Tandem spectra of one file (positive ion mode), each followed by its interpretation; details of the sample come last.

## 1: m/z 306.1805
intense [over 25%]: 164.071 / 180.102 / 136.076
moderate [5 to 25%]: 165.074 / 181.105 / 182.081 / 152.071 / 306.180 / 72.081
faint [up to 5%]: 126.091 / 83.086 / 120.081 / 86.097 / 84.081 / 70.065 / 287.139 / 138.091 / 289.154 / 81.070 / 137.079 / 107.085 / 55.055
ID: Composition C16H24N3O3+; not identified further. A better scan would help confirm this. (p = 0.96). Elutes at 2.9 min.
Peak formulas, by exact mass: 72.081 C4H10N+ | 83.086 C6H11+ | 84.081 C5H10N+ | 86.097 C5H12N+ | 120.081 C8H10N+ | 126.091 C7H12NO+ | 136.076 C8H10NO+ | 152.071 C8H10NO2+ | 164.071 C9H10NO2+ | 180.102 C10H14NO2+ | 182.081 C9H12NO3+ | 306.180 C16H24N3O3+ precursor

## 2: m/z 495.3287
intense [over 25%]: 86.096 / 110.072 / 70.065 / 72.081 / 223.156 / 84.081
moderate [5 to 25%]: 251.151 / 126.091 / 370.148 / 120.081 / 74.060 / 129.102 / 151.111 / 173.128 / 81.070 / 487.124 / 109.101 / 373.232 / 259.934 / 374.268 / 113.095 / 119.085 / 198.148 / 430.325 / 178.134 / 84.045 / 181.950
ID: Likely formula C24H42N6O5 ([M+H]+, ion C24H43N6O5+). A better scan would help confirm this. (p = 0.79). Elutes at 2.9 min.
Peak formulas, by exact mass: 70.065 C4H8N+ | 72.081 C4H10N+ | 74.060 C3H8NO+ | 81.070 C6H9+ | 84.045 C4H6NO+ | 84.081 C5H10N+ | 86.096 C5H12N+ | 109.101 C8H13+ | 110.072 C5H8N3+ | 113.095 C7H13O+ | 119.085 C9H11+ | 120.081 C8H10N+ | 126.091 C7H12NO+ | 129.102 C6H13N2O+ | 151.111 C10H15O+ | 173.128 C8H17N2O2+ | 178.134 C10H16N3+ | 198.148 C11H20NO2+ | 223.156 C11H19N4O+

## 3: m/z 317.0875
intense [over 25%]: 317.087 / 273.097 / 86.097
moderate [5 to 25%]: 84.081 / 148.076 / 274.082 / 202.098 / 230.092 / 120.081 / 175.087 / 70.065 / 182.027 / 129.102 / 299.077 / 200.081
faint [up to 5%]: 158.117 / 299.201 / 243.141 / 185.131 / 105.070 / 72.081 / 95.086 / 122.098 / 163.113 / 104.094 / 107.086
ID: Ion formula probably C14H13N4O5+. (p = 0.60). Elutes at 2.9 min.
Peak formulas, by exact mass: 70.065 C4H8N+ | 105.070 C8H9+ | 120.081 C8H10N+ | 148.076 C9H10NO+ | 175.087 C10H11N2O+ | 200.081 C11H10N3O+ | 202.098 C11H12N3O+ | 230.092 C12H12N3O2+ (C2HNO3 lost) | 273.097 C13H13N4O3+ (CO2 lost) | 274.082 C13H12N3O4+ (HNCO lost) | 299.077 C14H11N4O4+ (H2O lost) | 317.087 C14H13N4O5+ precursor

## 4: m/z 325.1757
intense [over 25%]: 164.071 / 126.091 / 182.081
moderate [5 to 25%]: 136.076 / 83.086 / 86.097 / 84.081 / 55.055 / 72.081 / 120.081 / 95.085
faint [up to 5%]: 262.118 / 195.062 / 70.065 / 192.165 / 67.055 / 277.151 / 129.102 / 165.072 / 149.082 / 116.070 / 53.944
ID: Ion formula probably C16H25N2O5+. Another ion of the same compound would help confirm this. (p = 0.61). Elutes at 2.9 min.
Peak formulas, by exact mass: 55.055 C4H7+ | 70.065 C4H8N+ | 72.081 C4H10N+ | 83.086 C6H11+ | 84.081 C5H10N+ | 86.097 C5H12N+ | 95.085 C7H11+ | 120.081 C8H10N+ | 126.091 C7H12NO+ | 136.076 C8H10NO+ | 164.071 C9H10NO2+ | 182.081 C9H12NO3+

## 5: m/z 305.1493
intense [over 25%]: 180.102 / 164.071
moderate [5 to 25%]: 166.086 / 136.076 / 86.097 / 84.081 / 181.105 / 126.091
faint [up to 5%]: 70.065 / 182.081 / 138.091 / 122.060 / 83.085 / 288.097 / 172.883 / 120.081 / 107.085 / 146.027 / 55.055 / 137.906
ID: Ion formula probably C16H21N2O4+. (p = 0.73). Elutes at 2.9 min.
Peak formulas, by exact mass: 70.065 C4H8N+ | 83.085 C6H11+ | 84.081 C5H10N+ | 86.097 C5H12N+ | 122.060 C7H8NO+ | 126.091 C7H12NO+ | 136.076 C8H10NO+ | 138.091 C8H12NO+ | 164.071 C9H10NO2+ | 166.086 C9H12NO2+ | 180.102 C10H14NO2+ | 182.081 C9H12NO3+

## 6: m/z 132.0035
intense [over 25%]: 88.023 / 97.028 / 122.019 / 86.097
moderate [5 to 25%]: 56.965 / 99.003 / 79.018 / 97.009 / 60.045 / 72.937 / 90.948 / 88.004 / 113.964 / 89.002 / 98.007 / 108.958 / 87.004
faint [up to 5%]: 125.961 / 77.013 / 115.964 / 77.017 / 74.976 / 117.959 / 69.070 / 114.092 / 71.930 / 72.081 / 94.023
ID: No annotation. Elutes at 2.9 min.

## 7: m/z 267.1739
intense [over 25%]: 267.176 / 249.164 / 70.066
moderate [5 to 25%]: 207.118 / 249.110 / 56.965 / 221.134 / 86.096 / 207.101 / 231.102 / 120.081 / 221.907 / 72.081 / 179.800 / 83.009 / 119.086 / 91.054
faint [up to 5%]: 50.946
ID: Mass differences fit H2O to 249.164. Low-mass fragments fit 119.086 C9H11+, 91.054 C7H7+, 86.096 C5H12N+, 72.081 C4H10N+. Often a marker: 86.096 (leucine or isoleucine immonium); isomers are possible. Elutes at 2.9 min.

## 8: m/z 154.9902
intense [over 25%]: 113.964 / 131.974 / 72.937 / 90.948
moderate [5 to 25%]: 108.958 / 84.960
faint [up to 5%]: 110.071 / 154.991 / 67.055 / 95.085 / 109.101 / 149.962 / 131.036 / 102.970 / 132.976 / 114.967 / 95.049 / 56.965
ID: Reads as inorganic or metal-containing ion. (p = 0.80). Elutes at 3.0 min.

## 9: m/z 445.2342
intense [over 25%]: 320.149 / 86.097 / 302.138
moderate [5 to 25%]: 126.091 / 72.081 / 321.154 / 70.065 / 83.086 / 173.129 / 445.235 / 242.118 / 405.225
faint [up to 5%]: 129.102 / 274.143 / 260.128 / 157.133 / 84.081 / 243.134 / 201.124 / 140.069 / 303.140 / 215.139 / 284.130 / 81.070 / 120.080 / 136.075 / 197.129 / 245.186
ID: Low-mass fragments fit 173.129 C8H17N2O2+, 126.091 C7H12NO+, 86.097 C5H12N+, 83.086 C6H11+, 72.081 C4H10N+, 70.065 C4H8N+. Often a marker: 86.097 (leucine or isoleucine immonium); isomers are possible. Formula candidates: C24H33N2O6+ (89% of fragment height). Elutes at 3.0 min.

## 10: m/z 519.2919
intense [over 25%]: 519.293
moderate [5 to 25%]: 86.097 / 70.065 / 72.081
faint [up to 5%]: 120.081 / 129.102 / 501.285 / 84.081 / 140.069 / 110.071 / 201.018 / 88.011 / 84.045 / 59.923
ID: Low-mass fragments fit 129.102 C6H13N2O+, 120.081 C8H10N+, 110.071 C5H8N3+, 86.097 C5H12N+, 84.081 C5H10N+, 72.081 C4H10N+, 70.065 C4H8N+. Often a marker: 120.081 (phenylalanine immonium), 110.071 (histidine immonium), 86.097 (leucine or isoleucine immonium); isomers are possible. Formula candidates: C25H39N6O6+ (77% of fragment height). Elutes at 3.0 min.

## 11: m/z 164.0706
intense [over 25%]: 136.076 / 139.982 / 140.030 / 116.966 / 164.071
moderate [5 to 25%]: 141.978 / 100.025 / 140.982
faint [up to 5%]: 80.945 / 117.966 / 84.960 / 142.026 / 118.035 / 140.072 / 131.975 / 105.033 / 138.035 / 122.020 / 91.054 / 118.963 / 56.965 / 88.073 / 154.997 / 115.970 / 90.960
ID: Composition C9H10NO2+; not identified further. Another ion of the same compound would help confirm this. Much of the strong signal is not assigned to this ion. Elutes at 3.0 min.

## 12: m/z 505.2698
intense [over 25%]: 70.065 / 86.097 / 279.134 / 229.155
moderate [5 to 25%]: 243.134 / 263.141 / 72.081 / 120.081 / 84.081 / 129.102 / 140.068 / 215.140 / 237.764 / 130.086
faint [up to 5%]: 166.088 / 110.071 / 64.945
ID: Low-mass fragments fit 120.081 C8H10N+, 86.097 C5H12N+, 84.081 C5H10N+, 72.081 C4H10N+, 70.065 C4H8N+. Often a marker: 120.081 (phenylalanine immonium), 86.097 (leucine or isoleucine immonium), 70.065 (proline immonium); isomers are possible. Elutes at 3.0 min.

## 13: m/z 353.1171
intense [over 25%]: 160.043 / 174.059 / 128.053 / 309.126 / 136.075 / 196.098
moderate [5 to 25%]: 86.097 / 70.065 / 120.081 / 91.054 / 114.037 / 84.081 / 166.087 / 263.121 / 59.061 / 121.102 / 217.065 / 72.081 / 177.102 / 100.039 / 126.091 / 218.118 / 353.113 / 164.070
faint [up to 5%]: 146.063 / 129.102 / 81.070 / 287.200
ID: Tentatively Benzylpenicilloic acid, CC1(C)SC(C(NC(=O)Cc2ccccc2)C(=O)O)NC1C(=O)O (C16H20N2O5S, [M+H]+). A better scan would help confirm this. (p = 0.56). Elutes at 3.0 min.
Structure candidates for C16H20N2O5S [M+H]+, most likely first: 0.56 Benzylpenicilloic acid, CC1(C)SC(C(NC(=O)Cc2ccccc2)C(=O)O)NC1C(=O)O | 0.06 CC1(C)C(C(=O)O)N2C(=O)C(NC(=O)Cc3ccccc3)C2[SH]1O | 0.38 other
Peak formulas, by exact mass: 59.061 C2H7N2+ | 70.065 C4H8N+ | 72.081 C4H10N+ | 81.070 C6H9+ | 84.081 C5H10N+ | 86.097 C5H12N+ | 91.054 C7H7+ | 100.039 C4H6NO2+ | 114.037 C5H8NS+ | 120.081 C8H10N+ | 121.102 C9H13+ | 126.091 C7H12NO+ | 128.053 C6H10NS+ | 129.102 C6H13N2O+ | 136.075 C8H10NO+ | 146.063 C6H12NOS+ | 160.043 C6H10NO2S+ | 164.070 C9H10NO2+ | 166.087 C9H12NO2+ | 174.059 C7H12NO2S+ | 177.102 C10H13N2O+ | 196.098 C10H14NO3+ | 217.065 C8H13N2O3S+ | 218.118 C13H16NO2+ | 263.121 C14H19N2OS+ (C2H2O4 lost) | 309.126 C15H21N2O3S+ (CO2 lost) | 353.113 C16H21N2O5S+ precursor

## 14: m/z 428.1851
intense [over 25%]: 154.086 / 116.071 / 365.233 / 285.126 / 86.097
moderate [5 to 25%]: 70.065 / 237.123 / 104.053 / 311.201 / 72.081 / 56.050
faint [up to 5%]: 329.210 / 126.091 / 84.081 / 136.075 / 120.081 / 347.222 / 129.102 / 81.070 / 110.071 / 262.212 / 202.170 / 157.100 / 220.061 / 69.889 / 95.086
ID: Low-mass fragments fit 154.086 C8H12NO2+, 116.071 C5H10NO2+, 86.097 C5H12N+, 72.081 C4H10N+, 70.065 C4H8N+, 56.050 C3H6N+. Often a marker: 86.097 (leucine or isoleucine immonium), 70.065 (proline immonium); isomers are possible. Elutes at 3.0 min.

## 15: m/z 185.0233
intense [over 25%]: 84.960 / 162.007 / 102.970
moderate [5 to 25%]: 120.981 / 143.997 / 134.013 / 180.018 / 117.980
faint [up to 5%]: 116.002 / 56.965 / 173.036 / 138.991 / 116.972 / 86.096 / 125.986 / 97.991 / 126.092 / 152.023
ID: Likely calcium adduct ion: CaC5H9N2O3+. (p = 0.93). Elutes at 3.0 min.

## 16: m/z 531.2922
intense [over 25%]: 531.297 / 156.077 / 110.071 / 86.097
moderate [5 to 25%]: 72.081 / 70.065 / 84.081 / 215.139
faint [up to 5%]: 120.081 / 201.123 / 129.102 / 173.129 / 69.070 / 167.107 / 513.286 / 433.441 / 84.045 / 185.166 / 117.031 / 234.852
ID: Low-mass fragments fit 167.107 C10H15O2+, 129.102 C6H13N2O+, 120.081 C8H10N+, 86.097 C5H12N+, 84.081 C5H10N+, 72.081 C4H10N+, 70.065 C4H8N+, 69.070 C5H9+. Often a marker: 86.097 (leucine or isoleucine immonium), 70.065 (proline immonium); isomers are possible. Formula candidates: C26H39N6O6+ (84% of fragment height). Elutes at 3.0 min.

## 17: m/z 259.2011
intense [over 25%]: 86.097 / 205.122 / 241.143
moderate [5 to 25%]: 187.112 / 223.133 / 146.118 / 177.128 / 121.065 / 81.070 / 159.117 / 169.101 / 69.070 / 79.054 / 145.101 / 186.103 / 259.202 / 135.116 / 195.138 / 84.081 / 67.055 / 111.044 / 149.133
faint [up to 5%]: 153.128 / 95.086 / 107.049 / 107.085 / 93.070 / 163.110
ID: Low-mass fragments fit 135.116 C10H15+, 86.097 C5H12N+, 84.081 C5H10N+, 81.070 C6H9+, 69.070 C5H9+, 67.055 C5H7+. Often a marker: 86.097 (leucine or isoleucine immonium); isomers are possible. Elutes at 3.0 min.

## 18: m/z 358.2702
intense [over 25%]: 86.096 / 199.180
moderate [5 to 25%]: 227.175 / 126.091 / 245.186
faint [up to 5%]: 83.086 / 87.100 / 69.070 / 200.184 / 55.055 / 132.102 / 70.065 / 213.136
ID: Likely formula C18H35N3O4 ([M+H]+, ion C18H36N3O4+). (p = 0.98). Elutes at 3.0 min.
Structure candidates for C18H35N3O4 [M+H]+, most likely first: 0.15 Leu-leu-leu, CC(C)CC(N)C(=O)NC(CC(C)C)C(=O)NC(CC(C)C)C(=O)O | 0.04 Ile-Ile-Ile, CCC(C)C(N)C(=O)NC(C(=O)NC(C(=O)O)C(C)CC)C(C)CC | 0.81 other
Peak formulas, by exact mass: 86.096 C5H12N+ | 126.091 C7H12NO+ | 199.180 C11H23N2O+ | 227.175 C12H23N2O2+ | 245.186 C12H25N2O3+

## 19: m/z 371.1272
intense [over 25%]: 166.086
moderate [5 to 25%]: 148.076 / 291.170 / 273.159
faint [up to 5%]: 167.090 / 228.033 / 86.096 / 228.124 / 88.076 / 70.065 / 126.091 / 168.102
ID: Ion formula probably C16H23N2O6S+. Another ion of the same compound would help confirm this. (p = 0.66). Elutes at 3.0 min.
Peak formulas, by exact mass: 148.076 C9H10NO+ | 166.086 C9H12NO2+ | 273.159 C16H21N2O2+ (H2O4S lost) | 291.170 C16H23N2O3+ (SO3 lost)

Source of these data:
Organism or sample type: Rattus norvegicus
MS platform: maXis
Preparation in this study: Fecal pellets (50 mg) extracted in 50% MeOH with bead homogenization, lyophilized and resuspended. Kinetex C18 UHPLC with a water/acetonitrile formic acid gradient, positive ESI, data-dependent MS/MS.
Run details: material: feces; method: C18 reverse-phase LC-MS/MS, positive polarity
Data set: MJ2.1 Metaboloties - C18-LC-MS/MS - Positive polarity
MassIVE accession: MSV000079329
